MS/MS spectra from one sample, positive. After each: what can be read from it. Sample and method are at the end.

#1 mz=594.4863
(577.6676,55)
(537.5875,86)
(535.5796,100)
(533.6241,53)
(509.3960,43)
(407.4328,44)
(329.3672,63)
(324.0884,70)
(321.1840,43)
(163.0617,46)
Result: Composition C32H69NO6P+; not identified further. This scan alone may not settle the call. Observed at 47.5 min.

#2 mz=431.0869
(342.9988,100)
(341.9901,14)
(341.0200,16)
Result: Likely inorganic or metal-containing ion. This scan alone may not settle the call. (p = 0.78). Observed at 47.6 min.

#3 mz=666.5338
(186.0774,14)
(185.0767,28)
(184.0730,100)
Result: Best ion formula, uncertain: C36H75NO7P+. The selected precursor is its M+2 isotope peak. (p = 0.57). Observed at 47.8 min.

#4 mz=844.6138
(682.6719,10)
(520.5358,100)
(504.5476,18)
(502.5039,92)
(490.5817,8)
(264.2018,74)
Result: Composition C46H86NO12+; not identified further. This scan alone may not settle the call. Observed at 47.9 min.

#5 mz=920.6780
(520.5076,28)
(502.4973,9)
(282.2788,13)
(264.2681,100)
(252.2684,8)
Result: Ion C48H94N3O13+, likely [M+NH4]+ of C48H90N2O13; structure open. (p = 0.77). Observed at 47.9 min.
Candidates for C48H90N2O13 [M+NH4]+, with the chance of each: CCCCCCCCCCCCCC=CC(O)C(COC1OC(CO)C(OC2OC(CO)C(O)C(O)C2NC(C)=O)C(O)C1O)NC(=O)CCCCCCCCCCCCCCC (in silico), p=0.09 | CCCCCCCCCCCCCC=CC(O)C(COC1OC(CO)C(OC2OC(CO)C(O)C(O)C2O)C(O)C1NC(C)=O)NC(=O)CCCCCCCCCCCCCCC, p=0.03 | other, p=0.88
Peaks: m/z 252.2684 C17H34N+ | m/z 264.2681 C18H34N+ | m/z 282.2788 C18H36NO+ | m/z 502.4973 C34H64NO+ | m/z 520.5076 C34H66NO2+

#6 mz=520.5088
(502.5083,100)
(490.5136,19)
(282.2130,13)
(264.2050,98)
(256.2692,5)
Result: Best ion formula, uncertain: C34H66NO2+. This scan alone may not settle the call. Much of the strong signal is not assigned to this ion. Observed at 48.1 min.

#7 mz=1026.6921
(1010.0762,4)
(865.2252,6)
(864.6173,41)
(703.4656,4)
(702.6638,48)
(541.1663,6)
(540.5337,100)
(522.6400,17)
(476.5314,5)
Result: Best ion formula, uncertain: C52H100NO18+. Much of the strong signal is not assigned to this ion. Observed at 48.5 min.

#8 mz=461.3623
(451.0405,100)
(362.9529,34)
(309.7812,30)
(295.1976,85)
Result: Best ion formula, uncertain: C29H49O4+. Observed at 48.7 min.

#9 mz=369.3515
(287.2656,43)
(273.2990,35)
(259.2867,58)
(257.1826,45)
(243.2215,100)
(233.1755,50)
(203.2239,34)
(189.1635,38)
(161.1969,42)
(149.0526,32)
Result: Composition C27H45+; not identified further. This scan alone may not settle the call. Much of the strong signal is not assigned to this ion. Observed at 49.0 min.

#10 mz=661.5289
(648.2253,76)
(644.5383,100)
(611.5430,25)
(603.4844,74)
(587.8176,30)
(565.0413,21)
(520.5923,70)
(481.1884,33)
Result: Composition C36H74N2O6P+; not identified further. This scan alone may not settle the call. Observed at 49.2 min.

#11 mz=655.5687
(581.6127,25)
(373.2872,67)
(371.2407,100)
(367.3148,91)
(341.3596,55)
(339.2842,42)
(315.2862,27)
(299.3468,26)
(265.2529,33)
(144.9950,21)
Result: Best ion formula, uncertain: C43H75O4+. This scan alone may not settle the call. Observed at 49.6 min.

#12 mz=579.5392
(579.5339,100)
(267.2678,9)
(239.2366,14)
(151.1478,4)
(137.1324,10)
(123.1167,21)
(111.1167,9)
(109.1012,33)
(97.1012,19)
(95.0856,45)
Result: Small ions: 151.1478 C11H19+, 137.1324 C10H17+, 123.1167 C9H15+, 111.1167 C8H15+, 109.1012 C8H13+, 97.1012 C7H13+, 95.0856 C7H11+. Observed at 49.7 min.

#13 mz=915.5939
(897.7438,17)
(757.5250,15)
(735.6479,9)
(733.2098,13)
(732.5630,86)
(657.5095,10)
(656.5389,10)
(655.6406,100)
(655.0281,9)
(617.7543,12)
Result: Ion C49H88O13P+, likely [M+H]+ of C49H87O13P; structure open. Likely class: Glycerophospholipids. This scan alone may not settle the call. (p = 0.89). Observed at 49.9 min.
Peaks: m/z 655.6406 C45H83O2+ | m/z 656.5389 C42H72O5+• | m/z 735.6479 C46H87O6+ | m/z 757.5250 C38H78O12P+

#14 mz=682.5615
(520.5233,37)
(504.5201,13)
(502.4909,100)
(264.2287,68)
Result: Composition C40H76NO7+; not identified further. This scan alone may not settle the call. Observed at 50.0 min.

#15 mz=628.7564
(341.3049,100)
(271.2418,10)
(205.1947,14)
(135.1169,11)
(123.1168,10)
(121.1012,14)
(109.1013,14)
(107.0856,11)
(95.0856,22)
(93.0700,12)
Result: Small ions: 135.1169 C10H15+, 123.1168 C9H15+, 121.1012 C9H13+, 109.1013 C8H13+, 107.0856 C8H11+, 95.0856 C7H11+, 93.0700 C7H9+. Observed at 50.1 min.

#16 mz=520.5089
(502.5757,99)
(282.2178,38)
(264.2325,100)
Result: Best ion formula, uncertain: C34H66NO2+. Much of the strong signal is not assigned to this ion. Observed at 50.2 min.

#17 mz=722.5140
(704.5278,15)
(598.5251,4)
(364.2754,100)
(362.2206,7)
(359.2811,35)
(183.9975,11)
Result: Best ion formula, uncertain: C41H73NO7P+. This scan alone may not settle the call. (p = 0.79). Observed at 51.1 min.
Peaks: m/z 359.2811 C23H37NO2+•

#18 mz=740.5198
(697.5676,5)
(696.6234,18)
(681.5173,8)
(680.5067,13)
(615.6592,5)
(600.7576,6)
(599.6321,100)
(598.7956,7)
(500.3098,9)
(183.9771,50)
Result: Composition C41H75NO8P+; not identified further. This scan alone may not settle the call. Much of the strong signal is not assigned to this ion. Observed at 51.5 min.

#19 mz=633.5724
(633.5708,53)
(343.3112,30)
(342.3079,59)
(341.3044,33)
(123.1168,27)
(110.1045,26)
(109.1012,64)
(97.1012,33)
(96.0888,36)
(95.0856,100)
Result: Best ion formula, uncertain: C41H75O4+. Observed at 51.8 min.

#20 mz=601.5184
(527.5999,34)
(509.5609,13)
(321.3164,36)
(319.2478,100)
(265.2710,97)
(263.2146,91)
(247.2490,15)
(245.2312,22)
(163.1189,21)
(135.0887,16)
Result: Best ion formula, uncertain: C39H69O4+. This scan alone may not settle the call. Observed at 52.4 min.

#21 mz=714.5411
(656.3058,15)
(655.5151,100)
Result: Composition C38H78NNaO7P+; not identified further. This scan alone may not settle the call. Much of the strong signal is not assigned to this ion. Observed at 52.7 min.

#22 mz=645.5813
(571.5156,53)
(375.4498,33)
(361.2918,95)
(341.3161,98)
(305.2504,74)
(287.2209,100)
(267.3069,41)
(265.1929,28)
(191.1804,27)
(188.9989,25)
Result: Best ion formula, uncertain: C42H77O4+. Observed at 52.9 min.

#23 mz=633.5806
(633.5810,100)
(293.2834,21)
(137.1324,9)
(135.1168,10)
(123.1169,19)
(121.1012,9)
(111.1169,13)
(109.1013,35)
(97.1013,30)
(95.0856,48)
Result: Best ion formula, uncertain: C41H77O4+. (p = 0.81). Observed at 53.3 min.
Peaks: m/z 95.0856 C7H11+ | m/z 97.1013 C7H13+ | m/z 109.1013 C8H13+ | m/z 111.1169 C8H15+ | m/z 121.1012 C9H13+ | m/z 123.1169 C9H15+ | m/z 135.1168 C10H15+ | m/z 137.1324 C10H17+ | m/z 293.2834 C20H37O+ | m/z 633.5810 C41H77O4+ precursor

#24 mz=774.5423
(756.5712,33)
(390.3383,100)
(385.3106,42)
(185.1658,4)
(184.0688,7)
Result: Composition C45H77NO7P+; not identified further. Likely class: Glycerophospholipids. This scan alone may not settle the call. (p = 0.97). Observed at 53.5 min.
Peaks: m/z 385.3106 C26H41O2+ | m/z 390.3383 C25H44NO2+

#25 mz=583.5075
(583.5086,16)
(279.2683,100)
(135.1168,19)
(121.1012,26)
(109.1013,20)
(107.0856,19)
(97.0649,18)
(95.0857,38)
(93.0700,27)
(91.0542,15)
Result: Best ion formula, uncertain: C39H67O3+. (p = 0.51). Observed at 53.7 min.
Peaks: m/z 91.0542 C7H7+ | m/z 93.0700 C7H9+ | m/z 95.0857 C7H11+ | m/z 97.0649 C6H9O+ | m/z 107.0856 C8H11+ | m/z 109.1013 C8H13+ | m/z 121.1012 C9H13+ | m/z 135.1168 C10H15+ | m/z 279.2683 C19H35O+ | m/z 583.5086 C39H67O3+ precursor

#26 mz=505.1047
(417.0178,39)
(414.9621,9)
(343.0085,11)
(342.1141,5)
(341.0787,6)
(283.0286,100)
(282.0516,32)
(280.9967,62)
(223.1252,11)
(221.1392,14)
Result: Likely siloxane background ion. This scan alone may not settle the call. (p = 0.93). Observed at 53.8 min.

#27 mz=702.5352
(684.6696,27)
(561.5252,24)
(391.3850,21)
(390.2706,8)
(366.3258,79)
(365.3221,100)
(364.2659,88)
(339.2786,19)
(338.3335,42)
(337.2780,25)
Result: Best ion formula, uncertain: C39H75NO7P+. The selected precursor is its M+2 isotope peak. Observed at 54.0 min.

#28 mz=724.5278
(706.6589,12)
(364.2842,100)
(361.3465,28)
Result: Composition C41H75NO7P+; not identified further. Likely class: Glycerophospholipids. This scan alone may not settle the call. (p = 0.98). Observed at 54.1 min.
Peaks: m/z 361.3465 C25H45O+ | m/z 364.2842 C22H38NO3+

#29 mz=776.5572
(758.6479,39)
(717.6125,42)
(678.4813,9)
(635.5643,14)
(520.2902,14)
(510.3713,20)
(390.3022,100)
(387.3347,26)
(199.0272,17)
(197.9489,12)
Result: Best ion formula, uncertain: C45H79NO7P+. Observed at 54.2 min.
Peaks: m/z 390.3022 C24H40NO3+ | m/z 510.3713 C29H53NO4P+ | m/z 635.5643 C43H73NO2+•

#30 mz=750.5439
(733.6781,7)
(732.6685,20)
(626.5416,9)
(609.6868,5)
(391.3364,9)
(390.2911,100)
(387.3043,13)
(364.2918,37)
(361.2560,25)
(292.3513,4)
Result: Best ion formula, uncertain: C43H77NO7P+. (p = 0.55). Observed at 54.5 min.
Peaks: m/z 387.3043 C29H39+ | m/z 391.3364 C29H43+

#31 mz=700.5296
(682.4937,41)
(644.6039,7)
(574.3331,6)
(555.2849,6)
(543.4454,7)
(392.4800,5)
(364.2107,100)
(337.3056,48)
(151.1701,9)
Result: Composition C39H75NO7P+; not identified further. This scan alone may not settle the call. Observed at 54.8 min.

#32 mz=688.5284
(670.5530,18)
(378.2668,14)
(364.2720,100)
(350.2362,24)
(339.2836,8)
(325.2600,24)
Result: A weak lead: PE 33:0, C38H76NO8P, [M+H-H2O]+. (p = 0.64). Observed at 55.0 min.

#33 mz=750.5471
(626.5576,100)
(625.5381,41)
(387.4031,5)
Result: Composition C43H77NO7P+; not identified further. Likely class: Glycerophospholipids. This scan alone may not settle the call. (p = 0.97). Observed at 55.6 min.

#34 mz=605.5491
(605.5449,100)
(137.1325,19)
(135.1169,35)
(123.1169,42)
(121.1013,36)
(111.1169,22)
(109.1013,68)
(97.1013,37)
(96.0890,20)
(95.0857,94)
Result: Ranked ion formulas (unconfirmed): C39H73O4+ 0.53. Assuming C39H73O4+: fragment formulas: 137.1325 C10H17+, 135.1169 C10H15+, 123.1169 C9H15+, 121.1013 C9H13+, 111.1169 C8H15+, 109.1013 C8H13+, 97.1013 C7H13+, 95.0857 C7H11+. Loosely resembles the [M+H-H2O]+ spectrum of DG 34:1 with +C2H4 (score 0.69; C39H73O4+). Observed at 55.6 min.

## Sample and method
Organism or sample type: Homo sapiens
MS platform: LTQ Orbitrap Velos
Study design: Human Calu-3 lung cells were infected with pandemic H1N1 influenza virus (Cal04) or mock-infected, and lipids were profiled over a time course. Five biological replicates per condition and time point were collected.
Material: cultured lung cells, lipid extract
Extract: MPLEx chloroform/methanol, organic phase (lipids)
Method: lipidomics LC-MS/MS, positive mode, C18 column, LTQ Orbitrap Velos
Time: 36 h
Strain: Calu-3
Treatment: mock infection
Dataset: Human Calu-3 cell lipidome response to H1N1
Keywords: omics, lipidomics, H7N9
Accession: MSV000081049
